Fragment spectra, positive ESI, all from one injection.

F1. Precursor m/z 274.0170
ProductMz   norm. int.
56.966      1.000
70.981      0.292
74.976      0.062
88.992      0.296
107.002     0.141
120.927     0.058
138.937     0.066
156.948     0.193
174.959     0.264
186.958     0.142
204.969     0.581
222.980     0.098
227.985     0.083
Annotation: Reads as inorganic or metal-containing ion. Confidence 0.80. Eluted at 22.8 min.

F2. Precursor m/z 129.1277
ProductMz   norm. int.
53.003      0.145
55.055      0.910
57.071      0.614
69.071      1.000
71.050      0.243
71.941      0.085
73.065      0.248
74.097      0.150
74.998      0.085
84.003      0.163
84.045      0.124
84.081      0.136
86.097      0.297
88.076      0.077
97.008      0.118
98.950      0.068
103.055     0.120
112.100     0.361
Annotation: Mass differences fit C4H8 to 73.065. Fragments with one fitting formula: 86.097 C5H12N+, 84.081 C5H10N+, 74.097 C4H12N+, 73.065 C4H9O+. Possible markers: 86.097 (leucine or isoleucine immonium). Formula: undetermined. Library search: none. Eluted at 22.7 min.

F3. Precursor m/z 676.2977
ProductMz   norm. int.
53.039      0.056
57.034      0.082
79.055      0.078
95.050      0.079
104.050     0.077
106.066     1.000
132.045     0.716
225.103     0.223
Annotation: Ion C35H42N5O9+, likely [M+NH4]+ of C35H38N4O9; structure open. Likely class: Benzene and substituted derivatives. Confidence 0.89. Eluted at 22.7 min.
Structure candidates for C35H38N4O9 [M+NH4]+, most likely first: O=C(Nc1ccc(Cc2ccc(NC(=O)OCC(O)CO)cc2)cc1)Nc1ccc(Cc2ccc(NC(=O)OCC(O)CO)cc2)cc1 (in silico): 0.20; something else: 0.80
Peaks: 53.039 C4H5+; 57.034 C3H5O+; 79.055 C6H7+; 95.050 C6H7O+; 104.050 C7H6N+; 106.066 C7H8N+; 132.045 C8H6NO+; 225.103 C14H13N2O+

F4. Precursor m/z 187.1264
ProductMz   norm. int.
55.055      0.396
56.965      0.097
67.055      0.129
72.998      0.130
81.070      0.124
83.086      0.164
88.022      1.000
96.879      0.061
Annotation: Likely 3-cyclohexyl-1,1-dimethylthiourea, CN(C)C(=S)NC1CCCCC1 (C9H18N2S, [M+H]+). Confidence 0.74. Eluted at 22.9 min.
Structure candidates for C9H18N2S [M+H]+, most likely first: 3-cyclohexyl-1,1-dimethylthiourea, CN(C)C(=S)NC1CCCCC1: 0.74; something else: 0.26
Peaks: 55.055 C4H7+ (loss of C5H12N2S); 67.055 C5H7+ (loss of C4H12N2S); 81.070 C6H9+ (loss of C3H10N2S); 83.086 C6H11+ (loss of C3H8N2S); 88.022 C3H6NS+ (loss of C6H13N)

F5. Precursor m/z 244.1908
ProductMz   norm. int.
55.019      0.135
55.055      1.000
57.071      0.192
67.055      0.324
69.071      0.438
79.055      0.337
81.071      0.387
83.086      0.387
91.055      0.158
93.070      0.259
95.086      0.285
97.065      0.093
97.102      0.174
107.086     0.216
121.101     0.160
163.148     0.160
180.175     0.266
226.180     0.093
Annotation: Ion C13H26NO3+, likely [M+H]+ of C13H25NO3; structure open. Confidence 0.89. Eluted at 22.7 min.
Peaks: 55.019 C3H3O+ (loss of C10H23NO2); 55.055 C4H7+ (loss of C9H19NO3); 57.071 C4H9+ (loss of C9H17NO3); 67.055 C5H7+ (loss of C8H19NO3); 69.071 C5H9+ (loss of C8H17NO3); 79.055 C6H7+ (loss of C7H19NO3); 81.071 C6H9+ (loss of C7H17NO3); 83.086 C6H11+ (loss of C7H15NO3); 91.055 C7H7+ (loss of C6H19NO3); 93.070 C7H9+ (loss of C6H17NO3); 95.086 C7H11+ (loss of C6H15NO3); 97.065 C6H9O+ (loss of C7H17NO2); 97.102 C7H13+ (loss of C6H13NO3); 107.086 C8H11+ (loss of C5H15NO3); 121.101 C9H13+ (loss of C4H13NO3); 163.148 C12H19+ (loss of CH7NO3); 180.175 C12H22N+ (loss of CH2O2 + H2O); 226.180 C13H24NO2+ (loss of H2O)

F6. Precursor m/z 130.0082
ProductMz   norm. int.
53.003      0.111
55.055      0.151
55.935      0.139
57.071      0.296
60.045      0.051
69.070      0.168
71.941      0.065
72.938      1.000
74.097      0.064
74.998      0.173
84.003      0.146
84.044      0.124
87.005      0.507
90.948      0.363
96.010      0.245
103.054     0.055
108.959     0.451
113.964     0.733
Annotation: Mass differences fit CH2O2 to 84.003. Formula: undetermined. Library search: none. Eluted at 22.8 min.

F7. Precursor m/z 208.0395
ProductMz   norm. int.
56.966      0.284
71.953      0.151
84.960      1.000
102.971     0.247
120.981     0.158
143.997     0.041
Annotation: Reads as inorganic or metal-containing ion. Confidence 0.80. Eluted at 22.8 min.

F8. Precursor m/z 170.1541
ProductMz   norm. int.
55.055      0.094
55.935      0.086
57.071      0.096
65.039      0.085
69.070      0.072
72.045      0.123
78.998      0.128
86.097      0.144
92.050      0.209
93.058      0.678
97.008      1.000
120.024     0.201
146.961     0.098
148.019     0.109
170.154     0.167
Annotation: Best ion formula, uncertain: C10H20NO+. Eluted at 22.9 min.

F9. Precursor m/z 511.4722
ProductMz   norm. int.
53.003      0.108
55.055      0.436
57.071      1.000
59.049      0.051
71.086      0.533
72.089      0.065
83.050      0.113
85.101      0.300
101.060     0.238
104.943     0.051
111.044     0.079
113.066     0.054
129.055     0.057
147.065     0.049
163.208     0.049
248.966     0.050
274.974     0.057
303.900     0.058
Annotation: Best ion formula, uncertain: C32H63O4+. Likely class: Fatty Acyls. Confidence 0.75. Eluted at 22.7 min.
Peaks: 53.003 C3HO+; 55.055 C4H7+; 57.071 C4H9+; 59.049 C3H7O+; 71.086 C5H11+; 83.050 C5H7O+; 85.101 C6H13+; 101.060 C5H9O2+; 111.044 C6H7O2+; 129.055 C6H9O3+; 147.065 C6H11O4+

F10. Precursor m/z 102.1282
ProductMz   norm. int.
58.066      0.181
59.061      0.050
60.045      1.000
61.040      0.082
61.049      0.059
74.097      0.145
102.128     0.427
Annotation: The ion is C6H16N+. Much of the strong signal is not assigned to this ion. Eluted at 22.7 min.

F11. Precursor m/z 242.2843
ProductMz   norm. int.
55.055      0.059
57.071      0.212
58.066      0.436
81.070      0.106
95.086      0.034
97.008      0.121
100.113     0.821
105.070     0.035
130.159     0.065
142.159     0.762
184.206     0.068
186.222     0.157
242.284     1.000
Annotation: [M]+ of C16H36N; best candidate, uncertain: Tetrabutylammonium, CCCC[N+](CCCC)(CCCC)CCCC. Likely class: Organonitrogen compounds. Confidence 0.57. Eluted at 22.8 min.
Structure candidates for C16H36N [M]+, most likely first: Tetrabutylammonium, CCCC[N+](CCCC)(CCCC)CCCC: 0.57; something else: 0.43
Peaks: 55.055 C4H7+ (loss of C12H29N); 57.071 C4H9+ (loss of C12H27N); 58.066 C3H8N+ (loss of C13H28); 100.113 C6H14N+ (loss of C10H22); 130.159 C8H20N+ (loss of C8H16); 142.159 C9H20N+ (loss of C7H16); 184.206 C12H26N+ (loss of C4H10); 186.222 C12H28N+ (loss of C4H8); 242.284 C16H36N+ (precursor)

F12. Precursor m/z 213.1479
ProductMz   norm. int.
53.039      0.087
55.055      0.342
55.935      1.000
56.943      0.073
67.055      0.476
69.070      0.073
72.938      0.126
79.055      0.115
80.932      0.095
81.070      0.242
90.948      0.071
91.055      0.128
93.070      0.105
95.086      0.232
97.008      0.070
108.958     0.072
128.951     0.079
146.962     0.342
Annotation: Fragments with one fitting formula: 95.086 C7H11+, 93.070 C7H9+, 81.070 C6H9+, 79.055 C6H7+, 69.070 C5H9+, 55.055 C4H7+, 53.039 C4H5+. Formula: undetermined. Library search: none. Eluted at 22.7 min.

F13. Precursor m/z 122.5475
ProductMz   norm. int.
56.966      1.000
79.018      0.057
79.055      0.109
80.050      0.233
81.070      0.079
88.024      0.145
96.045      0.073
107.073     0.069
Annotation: Formula: undetermined. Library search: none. Eluted at 22.8 min.

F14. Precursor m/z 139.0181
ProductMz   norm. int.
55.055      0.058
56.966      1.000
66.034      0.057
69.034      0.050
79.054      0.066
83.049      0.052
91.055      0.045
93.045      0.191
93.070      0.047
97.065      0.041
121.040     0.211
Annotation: Fragments with one fitting formula: 66.034 C4H4N+, 55.055 C4H7+. Formula: undetermined. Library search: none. Eluted at 22.8 min.

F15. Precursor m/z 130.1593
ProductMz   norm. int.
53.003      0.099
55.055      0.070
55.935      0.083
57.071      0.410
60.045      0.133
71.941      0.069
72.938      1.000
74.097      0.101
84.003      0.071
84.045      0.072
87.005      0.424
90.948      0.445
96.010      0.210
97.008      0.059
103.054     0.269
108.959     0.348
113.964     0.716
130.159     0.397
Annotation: The ion is C8H20N+. Possibly formed in the source. Much of the strong signal is not assigned to this ion. Eluted at 22.7 min.

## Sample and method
Mass spectrometer: Thermo-Fisher Q-Orbitrap MS/MS
Preparation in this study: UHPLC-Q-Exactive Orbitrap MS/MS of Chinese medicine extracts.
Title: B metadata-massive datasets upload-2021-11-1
